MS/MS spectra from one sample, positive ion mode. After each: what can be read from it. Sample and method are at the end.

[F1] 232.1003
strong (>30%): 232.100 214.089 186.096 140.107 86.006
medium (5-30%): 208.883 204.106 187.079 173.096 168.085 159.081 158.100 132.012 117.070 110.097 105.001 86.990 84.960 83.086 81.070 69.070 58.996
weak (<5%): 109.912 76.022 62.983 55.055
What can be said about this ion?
Ion formula probably C10H18NO3S+. (p = 0.66). RT 207 s.
Candidates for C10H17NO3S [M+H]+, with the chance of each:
- CCCCCC(=O)C1NC(C(=O)O)CS1 (in silico), p=0.17
- other, p=0.83
Peaks:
- 232.100: C10H18NO3S+ precursor
- 214.089: C10H16NO2S+
- 187.079: C9H15O2S+
- 186.096: C9H16NOS+
- 168.085: C9H14NS+
- 158.100: C8H16NS+
- 140.107: C8H14NO+
- 132.012: C4H6NO2S+
- 117.070: C9H9+
- 110.097: C7H12N+
- 105.001: C3H5O2S+
- 86.990: C3H3OS+
- 86.006: C3H4NS+
- 83.086: C6H11+
- 81.070: C6H9+
- 76.022: C2H6NS+
- 69.070: C5H9+
- 58.996: C2H3S+
- 55.055: C4H7+

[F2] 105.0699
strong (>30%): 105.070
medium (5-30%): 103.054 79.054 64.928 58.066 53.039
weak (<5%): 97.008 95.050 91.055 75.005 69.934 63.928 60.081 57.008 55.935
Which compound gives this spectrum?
Ion formula C8H9+; adduct and structure open. RT 210 s.

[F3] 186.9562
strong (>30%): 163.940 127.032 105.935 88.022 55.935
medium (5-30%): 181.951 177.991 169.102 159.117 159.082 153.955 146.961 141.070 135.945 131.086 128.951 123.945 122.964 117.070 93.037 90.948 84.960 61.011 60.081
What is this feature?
Reads as inorganic or metal-containing ion. A better scan would help confirm this. (p = 0.78). RT 218 s.

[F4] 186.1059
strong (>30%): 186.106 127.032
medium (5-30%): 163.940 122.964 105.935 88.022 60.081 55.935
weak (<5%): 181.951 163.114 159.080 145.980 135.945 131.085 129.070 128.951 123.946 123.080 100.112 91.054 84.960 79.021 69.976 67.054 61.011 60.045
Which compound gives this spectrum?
Ion formula probably C8H16N3S+. (p = 0.68). RT 223 s.
Peaks:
- 186.106: C8H16N3S+ precursor
- 127.032: C5H7N2S+
- 100.112: C6H14N+
- 91.054: C7H7+
- 88.022: C3H6NS+
- 67.054: C5H7+
- 61.011: C2H5S+
- 60.081: C3H10N+

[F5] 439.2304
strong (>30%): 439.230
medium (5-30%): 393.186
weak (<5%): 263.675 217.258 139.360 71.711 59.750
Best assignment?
Ion formula C21H36NaO8+; adduct and structure open. A better scan would help confirm this. RT 224 s.

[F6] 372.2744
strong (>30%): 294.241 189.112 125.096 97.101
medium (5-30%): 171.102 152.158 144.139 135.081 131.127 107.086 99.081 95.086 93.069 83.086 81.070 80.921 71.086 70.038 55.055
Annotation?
C20H38NO5+; most likely C20H37NO5 as [M+H]+. No structure assigned. (p = 0.75). RT 244 s.
Peaks:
- 189.112: C9H17O4+
- 171.102: C9H15O3+
- 144.139: C8H18NO+
- 135.081: C9H11O+
- 125.096: C8H13O+
- 107.086: C8H11+
- 99.081: C6H11O+
- 97.101: C7H13+
- 95.086: C7H11+
- 93.069: C7H9+
- 83.086: C6H11+
- 81.070: C6H9+
- 71.086: C5H11+
- 55.055: C4H7+

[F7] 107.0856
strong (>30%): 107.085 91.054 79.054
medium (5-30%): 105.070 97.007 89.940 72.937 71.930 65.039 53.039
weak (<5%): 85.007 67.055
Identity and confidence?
Ion formula probably C8H11+. (p = 0.82). RT 246 s.
Peaks:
- 107.085: C8H11+ precursor
- 91.054: C7H7+
- 79.054: C6H7+
- 67.055: C5H7+
- 65.039: C5H5+
- 53.039: C4H5+

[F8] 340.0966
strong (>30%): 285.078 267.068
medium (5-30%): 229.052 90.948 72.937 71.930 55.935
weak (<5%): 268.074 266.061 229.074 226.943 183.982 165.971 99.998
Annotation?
Tentative formulas, best first: C22H14NO3+ 0.63; C14H18N3O5S+ 0.11. RT 247 s.

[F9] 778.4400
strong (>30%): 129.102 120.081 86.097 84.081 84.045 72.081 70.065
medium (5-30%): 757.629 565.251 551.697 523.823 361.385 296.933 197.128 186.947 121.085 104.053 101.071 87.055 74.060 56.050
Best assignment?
Small ions: 129.102 C6H13N2O+, 120.081 C8H10N+, 101.071 C4H9N2O+, 87.055 C3H7N2O+, 86.097 C5H12N+, 84.081 C5H10N+, 84.045 C4H6NO+, 74.060 C3H8NO+, 72.081 C4H10N+, 70.065 C4H8N+, 56.050 C3H6N+. RT 250 s.

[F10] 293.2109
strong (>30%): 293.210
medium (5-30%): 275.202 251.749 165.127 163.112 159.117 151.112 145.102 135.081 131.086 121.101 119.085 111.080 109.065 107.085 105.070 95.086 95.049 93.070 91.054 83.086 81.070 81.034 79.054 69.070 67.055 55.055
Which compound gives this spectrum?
Ion formula C18H29O3+; adduct and structure open. (p = 1.00). RT 259 s.
Peaks:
- 293.210: C18H29O3+ precursor
- 165.127: C11H17O+
- 163.112: C11H15O+
- 159.117: C12H15+
- 151.112: C10H15O+
- 145.102: C11H13+
- 135.081: C9H11O+
- 131.086: C10H11+
- 121.101: C9H13+
- 119.085: C9H11+
- 111.080: C7H11O+
- 109.065: C7H9O+
- 107.085: C8H11+
- 105.070: C8H9+
- 95.086: C7H11+
- 95.049: C6H7O+
- 93.070: C7H9+
- 91.054: C7H7+
- 83.086: C6H11+
- 81.070: C6H9+
- 81.034: C5H5O+
- 79.054: C6H7+
- 69.070: C5H9+
- 67.055: C5H7+
- 55.055: C4H7+

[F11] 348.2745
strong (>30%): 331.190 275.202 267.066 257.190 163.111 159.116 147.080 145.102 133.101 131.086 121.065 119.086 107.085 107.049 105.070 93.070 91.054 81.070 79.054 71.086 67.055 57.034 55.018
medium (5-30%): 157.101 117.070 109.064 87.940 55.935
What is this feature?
Ion formula probably C18H38NO5+. (p = 0.52). RT 264 s.
Peaks:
- 163.111: C11H15O+
- 159.116: C12H15+
- 157.101: C12H13+
- 147.080: C10H11O+
- 145.102: C11H13+
- 133.101: C10H13+
- 131.086: C10H11+
- 121.065: C8H9O+
- 119.086: C9H11+
- 117.070: C9H9+
- 109.064: C7H9O+
- 107.085: C8H11+
- 107.049: C7H7O+
- 105.070: C8H9+
- 93.070: C7H9+
- 91.054: C7H7+
- 81.070: C6H9+
- 79.054: C6H7+
- 71.086: C5H11+
- 67.055: C5H7+
- 57.034: C3H5O+
- 55.018: C3H3O+

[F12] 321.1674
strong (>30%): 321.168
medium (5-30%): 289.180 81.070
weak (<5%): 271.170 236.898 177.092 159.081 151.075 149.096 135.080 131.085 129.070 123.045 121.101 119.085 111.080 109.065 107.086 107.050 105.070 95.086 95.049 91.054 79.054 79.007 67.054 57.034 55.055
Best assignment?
Ion formula probably C16H26NaO5+. This spectrum alone may not be enough to confirm it. (p = 0.59). RT 265 s.
Peaks:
- 321.168: C16H26NaO5+ precursor
- 177.092: C11H13O2+
- 159.081: C11H11O+
- 151.075: C9H11O2+
- 149.096: C10H13O+
- 135.080: C9H11O+
- 131.085: C10H11+
- 129.070: C10H9+
- 123.045: C7H7O2+
- 121.101: C9H13+
- 119.085: C9H11+
- 111.080: C7H11O+
- 109.065: C7H9O+
- 107.086: C8H11+
- 107.050: C7H7O+
- 105.070: C8H9+
- 95.086: C7H11+
- 95.049: C6H7O+
- 91.054: C7H7+
- 81.070: C6H9+
- 79.054: C6H7+
- 67.054: C5H7+
- 57.034: C3H5O+
- 55.055: C4H7+

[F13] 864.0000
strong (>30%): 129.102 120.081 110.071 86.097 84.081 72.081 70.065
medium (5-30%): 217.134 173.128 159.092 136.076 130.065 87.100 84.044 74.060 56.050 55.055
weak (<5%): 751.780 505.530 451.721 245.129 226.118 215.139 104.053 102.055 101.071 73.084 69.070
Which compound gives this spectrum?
Small ions: 173.128 C8H17N2O2+, 159.092 C10H11N2+, 136.076 C8H10NO+, 130.065 C9H8N+, 129.102 C6H13N2O+, 120.081 C8H10N+, 110.071 C5H8N3+, 86.097 C5H12N+, 84.081 C5H10N+, 84.044 C4H6NO+, 74.060 C3H8NO+, 72.081 C4H10N+, 70.065 C4H8N+, 56.050 C3H6N+, 55.055 C4H7+. RT 270 s.

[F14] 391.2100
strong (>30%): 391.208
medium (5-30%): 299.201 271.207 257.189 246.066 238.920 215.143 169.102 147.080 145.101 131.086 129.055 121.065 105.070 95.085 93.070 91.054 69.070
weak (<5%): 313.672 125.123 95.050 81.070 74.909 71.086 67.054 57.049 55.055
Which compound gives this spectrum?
Small ions: 169.102 C13H13+, 145.101 C11H13+, 131.086 C10H11+, 129.055 C6H9O3+, 121.065 C8H9O+, 105.070 C8H9+, 95.085 C7H11+, 95.050 C6H7O+, 93.070 C7H9+, 91.054 C7H7+, 81.070 C6H9+, 71.086 C5H11+, 69.070 C5H9+, 67.054 C5H7+, 55.055 C4H7+. Tentative formulas, best first: C22H31O6+ 0.14. RT 272 s.

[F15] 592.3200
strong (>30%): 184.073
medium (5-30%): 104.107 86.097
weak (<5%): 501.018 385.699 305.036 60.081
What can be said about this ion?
Small ions: 104.107 C5H14NO+, 86.097 C5H12N+. RT 274 s.

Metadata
Organism: Mus musculus
Mass spectrometer: Q Exactive
Sample: material: kidney; method: C18 reverse phase, positive ESI, Q Exactive; extract: methanol-water (1:1); sex: female
Project: ABX 3D Mouse Plates 17-21
MassIVE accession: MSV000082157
